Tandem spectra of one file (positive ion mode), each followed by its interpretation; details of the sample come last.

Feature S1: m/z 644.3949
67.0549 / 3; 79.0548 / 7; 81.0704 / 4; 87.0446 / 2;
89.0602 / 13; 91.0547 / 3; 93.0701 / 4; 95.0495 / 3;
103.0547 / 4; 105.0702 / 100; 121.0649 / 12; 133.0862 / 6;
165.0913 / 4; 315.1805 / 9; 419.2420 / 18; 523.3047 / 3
Tentative formulas, best first: C40H54NO6+ 0.61. Under C40H54NO6+: main product ions: 419.2420 C24H35O6+, 315.1805 C16H27O6+, 121.0649 C8H9O+, 105.0702 C8H9+, 79.0548 C6H7+. Collision energy 27.5.

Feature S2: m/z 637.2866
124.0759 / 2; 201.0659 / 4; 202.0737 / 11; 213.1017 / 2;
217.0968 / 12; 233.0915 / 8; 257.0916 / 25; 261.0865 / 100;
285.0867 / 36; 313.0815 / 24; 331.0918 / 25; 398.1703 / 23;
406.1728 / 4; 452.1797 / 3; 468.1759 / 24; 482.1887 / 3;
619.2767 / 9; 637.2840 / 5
Tentative formulas, best first: C33H41N4O9+ 0.28. Collision energy 27.5.

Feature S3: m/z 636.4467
55.0550 / 49 [C4H7+]; 67.0549 / 34 [C5H7+]; 79.0547 / 49 [C6H7+]; 81.0704 / 71 [C6H9+];
83.0861 / 28 [C6H11+]; 91.0547 / 30 [C7H7+]; 93.0702 / 39 [C7H9+]; 95.0495 / 59 [C6H7O+];
97.1015 / 26 [C7H13+]; 105.0701 / 33 [C8H9+]; 107.0859 / 28 [C8H11+]; 117.0700 / 23 [C9H9+];
119.0856 / 40 [C9H11+]; 145.1010 / 28 [C11H13+]; 223.1322 / 23 [C13H19O3+]; 273.1844 / 24 [C18H25O2+];
275.2000 / 29 [C18H27O2+]; 291.1949 / 100 [C18H27O3+]
C36H62NO8+; most likely C36H58O8 as [M+NH4]+. No structure assigned. Collision energy 27.5.

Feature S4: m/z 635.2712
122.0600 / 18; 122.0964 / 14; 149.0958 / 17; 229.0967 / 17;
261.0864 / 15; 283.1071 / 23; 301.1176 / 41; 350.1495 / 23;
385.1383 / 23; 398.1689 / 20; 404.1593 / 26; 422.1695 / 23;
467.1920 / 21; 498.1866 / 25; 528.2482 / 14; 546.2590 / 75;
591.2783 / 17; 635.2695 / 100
By mass alone: 149.0958 C10H13O+, 122.0964 C8H12N+, 122.0600 C7H8NO+. Collision energy 27.5.

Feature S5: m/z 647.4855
71.0860 / 2 [C5H11+]; 85.1015 / 2 [C6H13+]; 95.0860 / 1 [C7H11+]; 151.0251 / 1;
170.9847 / 1; 335.2195 / 6 [C18H32NaO4+]; 391.2479 / 4; 519.8635 / 1;
647.4849 / 100 [C37H68NaO7+ precursor]
C37H68NaO7+; most likely C37H68O7 as [M+Na]+. No structure assigned. Collision energy 27.5.

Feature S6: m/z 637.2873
69.0342 / 4 [C4H5O+]; 122.0602 / 4 [C7H8NO+]; 257.1278 / 10 [C15H17N2O2+]; 283.1437 / 6 [C17H19N2O2+];
296.1396 / 5 [C17H18N3O2+]; 356.1620 / 5 [C21H24O5+•]; 378.1801 / 11 [C19H26N2O6+•]; 382.1764 / 4 [C21H24N3O4+];
396.1919 / 11 [C22H26N3O4+]; 400.1871 / 6 [C21H26N3O5+]; 404.1956 / 10 [C21H28N2O6+•]; 406.1764 / 4 [C23H24N3O4+];
422.2085 / 15 [C24H28N3O4+]; 440.2178 / 21 [C24H30N3O5+]; 524.2383 / 6 [C28H34N3O7+]; 593.2606 / 6 [C31H37N4O8+ (loss of C2H4O)];
619.2781 / 2 [C33H39N4O8+ (loss of H2O)]; 637.2861 / 100 [C33H41N4O9+ precursor]
C33H41N4O9+; most likely C33H40N4O9 as [M+H]+. No structure assigned. Class: Tetrapyrroles and derivatives. Collision energy 27.5.

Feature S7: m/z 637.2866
296.1394 / 5 [C17H18N3O2+]; 336.1696 / 5; 350.1858 / 4 [C21H24N3O2+]; 356.1604 / 4 [C19H22N3O4+];
364.1657 / 4 [C21H22N3O3+]; 376.2030 / 6 [C23H26N3O2+]; 378.1807 / 13 [C22H24N3O3+]; 382.1755 / 6 [C21H24N3O4+];
396.1914 / 12 [C22H26N3O4+]; 400.1864 / 6 [C21H26N3O5+]; 404.1969 / 10 [C24H26N3O3+]; 422.2069 / 18 [C24H28N3O4+];
424.1857 / 4 [C23H26N3O5+]; 440.2174 / 18 [C24H30N3O5+]; 524.2396 / 6 [C28H34N3O7+]; 593.2588 / 4;
619.2767 / 4 [C33H39N4O8+ (loss of H2O)]; 637.2859 / 100 [C33H41N4O9+ precursor]
C33H41N4O9+; most likely C33H40N4O9 as [M+H]+. No structure assigned. Collision energy 27.5.

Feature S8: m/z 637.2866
67.0550 / 11 [C5H7+]; 69.0341 / 6 [C4H5O+]; 81.0341 / 6 [C5H5O+]; 109.1014 / 7 [C8H13+];
296.1383 / 6; 336.1707 / 6 [C20H22N3O2+]; 350.1867 / 6 [C21H24N3O2+]; 378.1806 / 12 [C22H24N3O3+];
382.1747 / 5 [C18H26N2O7+•]; 396.1912 / 12 [C22H26N3O4+]; 400.1872 / 8 [C21H26N3O5+]; 404.1968 / 11 [C24H26N3O3+];
422.2068 / 19 [C24H28N3O4+]; 440.2179 / 19 [C24H30N3O5+]; 524.2352 / 6; 593.2599 / 6 [C31H37N4O8+ (loss of C2H4O)];
619.2756 / 5 [C33H39N4O8+ (loss of H2O)]; 637.2860 / 100 [C33H41N4O9+ precursor]
C33H41N4O9+; most likely C33H40N4O9 as [M+H]+. No structure assigned. Collision energy 27.5.

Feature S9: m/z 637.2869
69.0342 / 8 [C4H5O+]; 122.0602 / 11 [C7H8NO+]; 217.0969 / 17 [C12H13N2O2+]; 243.1128 / 8 [C14H15N2O2+];
257.1279 / 20 [C15H17N2O2+]; 283.1440 / 13 [C17H19N2O2+]; 338.1494 / 10 [C19H20N3O3+]; 356.1593 / 10;
364.1645 / 7; 378.1802 / 12 [C22H24N3O3+]; 382.1758 / 13 [C21H24N3O4+]; 396.1913 / 9 [C22H26N3O4+];
400.1868 / 10 [C21H26N3O5+]; 404.1969 / 12 [C24H26N3O3+]; 422.2080 / 14 [C24H28N3O4+]; 593.2586 / 22;
619.2747 / 17 [C33H39N4O8+ (loss of H2O)]; 637.2859 / 100 [C33H41N4O9+ precursor]
C33H41N4O9+; most likely C33H40N4O9 as [M+H]+. No structure assigned. Class: Tetrapyrroles and derivatives. Collision energy 27.5.

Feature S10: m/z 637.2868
122.0601 / 58 [C7H8NO+]; 136.0758 / 57 [C8H10NO+]; 138.0913 / 36 [C8H12NO+]; 164.0704 / 99 [C9H10NO2+];
202.0876 / 32; 203.0817 / 59 [C11H11N2O2+]; 204.0654 / 33 [C11H10NO3+]; 217.0968 / 48 [C12H13N2O2+];
245.0915 / 61 [C13H13N2O3+]; 261.0863 / 69 [C13H13N2O4+]; 263.1023 / 78 [C13H15N2O4+]; 287.1024 / 55 [C15H15N2O4+];
301.1180 / 100 [C16H17N2O4+]; 305.1123 / 58; 452.1812 / 61 [C24H26N3O6+]; 470.1913 / 40 [C24H28N3O7+];
589.2651 / 96 [C32H37N4O7+ (loss of CH4O2)]; 607.2758 / 67 [C32H39N4O8+ (loss of CH2O)]
C33H41N4O9+; most likely C33H40N4O9 as [M+H]+. No structure assigned. Collision energy 27.5.

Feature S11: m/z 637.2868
69.0342 / 8 [C4H5O+]; 122.0600 / 9 [C7H8NO+]; 217.0970 / 9 [C12H13N2O2+]; 243.1116 / 7;
257.1282 / 15 [C15H17N2O2+]; 283.1436 / 10 [C17H19N2O2+]; 338.1501 / 9 [C19H20N3O3+]; 364.1637 / 6 [C18H24N2O6+•];
378.1798 / 9 [C19H26N2O6+•]; 382.1758 / 12 [C21H24N3O4+]; 396.1921 / 6 [C22H26N3O4+]; 400.1863 / 12 [C21H26N3O5+];
404.1968 / 13 [C24H26N3O3+]; 422.2071 / 15 [C24H28N3O4+]; 440.2162 / 6 [C21H32N2O8+•]; 593.2604 / 8 [C31H37N4O8+ (loss of C2H4O)];
619.2747 / 11 [C33H39N4O8+ (loss of H2O)]; 637.2861 / 100 [C33H41N4O9+ precursor]
C33H41N4O9+; most likely C33H40N4O9 as [M+H]+. No structure assigned. Class: Tetrapyrroles and derivatives. Collision energy 27.5.

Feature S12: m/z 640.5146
55.0551 / 43 [C4H7+]; 57.0343 / 33 [C3H5O+]; 57.0706 / 81 [C4H9+]; 67.0549 / 97 [C5H7+];
69.0706 / 53 [C5H9+]; 71.0861 / 55 [C5H11+]; 79.0547 / 67 [C6H7+]; 81.0704 / 100 [C6H9+];
83.0861 / 30 [C6H11+]; 85.1018 / 28 [C6H13+]; 91.0547 / 62 [C7H7+]; 93.0702 / 72 [C7H9+];
95.0860 / 71 [C7H11+]; 105.0703 / 38 [C8H9+]; 107.0860 / 41 [C8H11+]; 109.1014 / 32 [C8H13+];
313.2729 / 81; 507.4045 / 77 [C31H55O5+]
C37H70NO7+; most likely C37H66O7 as [M+NH4]+. No structure assigned. Collision energy 27.5.

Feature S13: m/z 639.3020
108.0813 / 17 [C7H10N+]; 122.0602 / 33 [C7H8NO+]; 136.0754 / 41 [C8H10NO+]; 138.0912 / 17 [C8H12NO+];
164.0704 / 100 [C9H10NO2+]; 202.0863 / 23 [C12H12NO2+]; 203.0810 / 48 [C11H11N2O2+]; 204.0656 / 61 [C11H10NO3+];
217.0972 / 22 [C12H13N2O2+]; 245.0920 / 48 [C13H13N2O3+]; 263.1021 / 93 [C13H15N2O4+]; 265.1187 / 15 [C13H17N2O4+];
289.1180 / 18 [C15H17N2O4+]; 426.1655 / 27 [C22H24N3O6+]; 472.2066 / 25 [C24H30N3O7+]; 547.2554 / 15 [C30H35N4O6+ (loss of C3H8O3)];
591.2778 / 42; 609.2913 / 48 [C32H41N4O8+ (loss of CH2O)]
C33H43N4O9+; most likely C33H42N4O9 as [M+H]+. No structure assigned. Class: Tetrapyrroles and derivatives. Collision energy 27.5.

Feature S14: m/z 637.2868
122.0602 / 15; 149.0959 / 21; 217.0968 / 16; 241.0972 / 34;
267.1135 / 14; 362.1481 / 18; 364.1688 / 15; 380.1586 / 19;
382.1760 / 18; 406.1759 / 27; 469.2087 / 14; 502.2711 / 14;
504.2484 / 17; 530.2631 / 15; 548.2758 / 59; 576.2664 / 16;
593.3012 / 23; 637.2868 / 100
Tentative formulas, best first: C33H41N4O9+ 0.23. By mass alone: 149.0959 C10H13O+, 122.0602 C7H8NO+. Collision energy 27.5.

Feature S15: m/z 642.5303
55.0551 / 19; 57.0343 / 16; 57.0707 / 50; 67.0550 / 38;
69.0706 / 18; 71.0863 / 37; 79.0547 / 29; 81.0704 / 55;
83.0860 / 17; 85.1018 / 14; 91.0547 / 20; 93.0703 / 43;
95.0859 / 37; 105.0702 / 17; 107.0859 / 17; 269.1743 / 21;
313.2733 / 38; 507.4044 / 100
By mass alone: 107.0859 C8H11+, 105.0702 C8H9+, 95.0859 C7H11+, 93.0703 C7H9+, 91.0547 C7H7+, 85.1018 C6H13+, 83.0860 C6H11+, 81.0704 C6H9+, 79.0547 C6H7+. Commonly read as 91.0547 (benzyl or tropylium), though other structures fit. Collision energy 27.5.

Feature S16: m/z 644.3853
57.0343 / 6 [C3H5O+]; 57.0707 / 58 [C4H9+]; 61.0291 / 31 [C2H5O2+]; 67.0550 / 16 [C5H7+];
69.0705 / 19 [C5H9+]; 71.0862 / 44 [C5H11+]; 73.0292 / 5 [C3H5O2+]; 81.0704 / 23 [C6H9+];
85.0288 / 34 [C4H5O2+]; 85.1016 / 24 [C6H13+]; 91.0395 / 20 [C3H7O3+]; 95.0859 / 33 [C7H11+];
97.1016 / 6 [C7H13+]; 109.1015 / 24 [C8H13+]; 163.0600 / 7 [C6H11O5+]; 211.2054 / 21 [C14H27O+];
285.2421 / 100 [C17H33O3+]; 303.2532 / 40 [C17H35O4+]
Best ion formula, uncertain: C29H58NO14+. Collision energy 27.5.

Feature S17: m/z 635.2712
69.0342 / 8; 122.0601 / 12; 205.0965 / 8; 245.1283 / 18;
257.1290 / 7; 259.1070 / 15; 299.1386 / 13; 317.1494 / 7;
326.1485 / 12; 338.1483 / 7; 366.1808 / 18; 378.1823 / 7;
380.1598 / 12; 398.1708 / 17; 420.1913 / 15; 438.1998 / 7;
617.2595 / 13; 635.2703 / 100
By mass alone: 122.0601 C7H8NO+. Collision energy 27.5.

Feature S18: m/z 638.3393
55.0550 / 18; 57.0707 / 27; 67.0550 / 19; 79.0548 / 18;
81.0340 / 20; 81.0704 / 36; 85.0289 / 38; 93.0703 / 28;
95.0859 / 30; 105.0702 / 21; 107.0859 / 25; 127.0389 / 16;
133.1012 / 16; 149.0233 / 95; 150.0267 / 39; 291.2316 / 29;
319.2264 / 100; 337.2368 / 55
By mass alone: 133.1012 C10H13+, 127.0389 C6H7O3+, 107.0859 C8H11+, 105.0702 C8H9+, 95.0859 C7H11+, 93.0703 C7H9+, 85.0289 C4H5O2+, 81.0704 C6H9+, 81.0340 C5H5O+, 79.0548 C6H7+. Collision energy 27.5.

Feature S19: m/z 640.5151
55.0551 / 54 [C4H7+]; 57.0707 / 27 [C4H9+]; 67.0550 / 29 [C5H7+]; 71.0861 / 22 [C5H11+];
79.0548 / 36 [C6H7+]; 81.0703 / 23 [C6H9+]; 83.0862 / 28 [C6H11+]; 91.0546 / 18 [C7H7+];
93.0702 / 19 [C7H9+]; 95.0860 / 20 [C7H11+]; 97.1015 / 51 [C7H13+]; 105.0702 / 19 [C8H9+];
107.0859 / 42 [C8H11+]; 125.0962 / 50 [C8H13O+]; 189.1120 / 24 [C9H17O4+]; 227.1276 / 100 [C12H19O4+];
313.2733 / 25 [C19H37O3+]; 587.4703 / 28
Best ion formula, uncertain: C37H70NO7+. Collision energy 27.5.

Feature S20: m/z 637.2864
69.0342 / 5 [C4H5O+]; 122.0600 / 7 [C7H8NO+]; 217.0977 / 13 [C12H13N2O2+]; 243.1132 / 8 [C14H15N2O2+];
257.1281 / 17 [C15H17N2O2+]; 283.1438 / 8 [C17H19N2O2+]; 338.1501 / 10 [C19H20N3O3+]; 356.1611 / 9 [C19H22N3O4+];
364.1655 / 7 [C21H22N3O3+]; 378.1808 / 12 [C22H24N3O3+]; 382.1743 / 13 [C18H26N2O7+•]; 396.1927 / 8 [C22H26N3O4+];
400.1885 / 7; 404.1991 / 8 [C26H28O4+•]; 422.2069 / 17 [C24H28N3O4+]; 593.2612 / 17 [C31H37N4O8+ (loss of C2H4O)];
619.2786 / 10 [C33H39N4O8+ (loss of H2O)]; 637.2863 / 100 [C33H41N4O9+ precursor]
C33H41N4O9+; most likely C33H40N4O9 as [M+H]+. No structure assigned. Class: Tetrapyrroles and derivatives. Collision energy 27.5.

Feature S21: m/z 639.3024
108.0812 / 18 [C7H10N+]; 122.0602 / 30 [C7H8NO+]; 136.0756 / 34 [C8H10NO+]; 138.0913 / 23 [C8H12NO+];
164.0705 / 100 [C9H10NO2+]; 202.0869 / 25 [C12H12NO2+]; 203.0817 / 33 [C11H11N2O2+]; 204.0654 / 44 [C11H10NO3+];
217.0968 / 36 [C12H13N2O2+]; 229.0599 / 17; 230.0810 / 16 [C13H12NO3+]; 245.0919 / 47 [C13H13N2O3+];
263.1022 / 98 [C13H15N2O4+]; 289.1185 / 14 [C15H17N2O4+]; 426.1630 / 27 [C19H26N2O9+•]; 472.2084 / 22 [C24H30N3O7+];
591.2804 / 37 [C32H39N4O7+ (loss of CH4O2)]; 609.2914 / 51 [C32H41N4O8+ (loss of CH2O)]
C33H43N4O9+; most likely C33H42N4O9 as [M+H]+. No structure assigned. Class: Tetrapyrroles and derivatives. Collision energy 27.5.

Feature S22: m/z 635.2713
122.0964 / 80 [C8H12N+]; 162.0546 / 33 [C9H8NO2+]; 203.0814 / 17 [C11H11N2O2+]; 215.0814 / 17 [C12H11N2O2+];
260.0785 / 20 [C13H12N2O4+•]; 261.0865 / 46 [C13H13N2O4+]; 301.1178 / 100 [C16H17N2O4+]; 305.1114 / 21 [C12H19NO8+•];
379.1269 / 17 [C18H21NO8+•]; 385.1386 / 59 [C20H21N2O6+]; 407.1227 / 25 [C22H19N2O6+]; 413.1327 / 17;
424.1491 / 39 [C19H24N2O9+•]; 466.1603 / 42 [C24H24N3O7+]; 498.1862 / 62 [C25H28N3O8+]; 587.2488 / 17 [C32H35N4O7+ (loss of CH4O2)];
605.2604 / 23 [C32H37N4O8+ (loss of CH2O)]; 635.2700 / 90 [C33H39N4O9+ precursor]
Best ion formula, uncertain: C33H39N4O9+. This spectrum alone may not be enough to confirm it. Collision energy 27.5.

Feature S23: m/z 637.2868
122.0602 / 68 [C7H8NO+]; 136.0756 / 50 [C8H10NO+]; 138.0913 / 46 [C8H12NO+]; 164.0706 / 100 [C9H10NO2+];
203.0814 / 83 [C11H11N2O2+]; 217.0967 / 46 [C12H13N2O2+]; 245.0920 / 76 [C13H13N2O3+]; 261.0876 / 36 [C13H13N2O4+];
263.1023 / 81 [C13H15N2O4+]; 287.1023 / 50 [C15H15N2O4+]; 301.1180 / 71 [C16H17N2O4+]; 305.1127 / 81 [C15H17N2O5+];
426.2041 / 38; 452.1814 / 51 [C24H26N3O6+]; 470.1912 / 35 [C24H28N3O7+]; 589.2659 / 78 [C32H37N4O7+ (loss of CH4O2)];
607.2763 / 61 [C32H39N4O8+ (loss of CH2O)]; 637.2883 / 51 [C33H41N4O9+ precursor]
C33H41N4O9+; most likely C33H40N4O9 as [M+H]+. No structure assigned. Collision energy 27.5.

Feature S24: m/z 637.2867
122.0601 / 65 [C7H8NO+]; 136.0757 / 54 [C8H10NO+]; 138.0912 / 40 [C8H12NO+]; 164.0704 / 100 [C9H10NO2+];
191.0814 / 34 [C10H11N2O2+]; 202.0872 / 36 [C12H12NO2+]; 203.0812 / 80 [C11H11N2O2+]; 204.0653 / 37 [C11H10NO3+];
217.0971 / 40 [C12H13N2O2+]; 245.0917 / 65 [C13H13N2O3+]; 263.1023 / 86 [C13H15N2O4+]; 287.1017 / 40;
301.1169 / 36 [C13H19NO7+•]; 305.1125 / 71 [C15H17N2O5+]; 452.1806 / 32 [C24H26N3O6+]; 470.1907 / 47;
589.2656 / 77 [C32H37N4O7+ (loss of CH4O2)]; 607.2749 / 65 [C32H39N4O8+ (loss of CH2O)]
C33H41N4O9+; most likely C33H40N4O9 as [M+H]+. No structure assigned. Collision energy 27.5.

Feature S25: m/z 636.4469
55.0550 / 90 [C4H7+]; 67.0549 / 76 [C5H7+]; 79.0548 / 75 [C6H7+]; 81.0704 / 99 [C6H9+];
83.0861 / 66 [C6H11+]; 91.0547 / 69 [C7H7+]; 93.0702 / 72 [C7H9+]; 95.0495 / 96 [C6H7O+];
95.0859 / 47 [C7H11+]; 105.0702 / 79 [C8H9+]; 107.0859 / 44 [C8H11+]; 119.0856 / 59 [C9H11+];
145.1010 / 47 [C11H13+]; 149.0960 / 52 [C10H13O+]; 163.1114 / 65 [C11H15O+]; 275.2001 / 100 [C18H27O2+];
291.1950 / 81 [C18H27O3+]; 293.2106 / 84 [C18H29O3+]
C36H62NO8+; most likely C36H58O8 as [M+NH4]+. No structure assigned. Collision energy 27.5.

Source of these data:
Source given for the study: Alsophila spinulosa
Instrument: Q Exactive
Dataset: Reference metabolome of Alsophila spinulosa, several tissues, redundant spectra removed
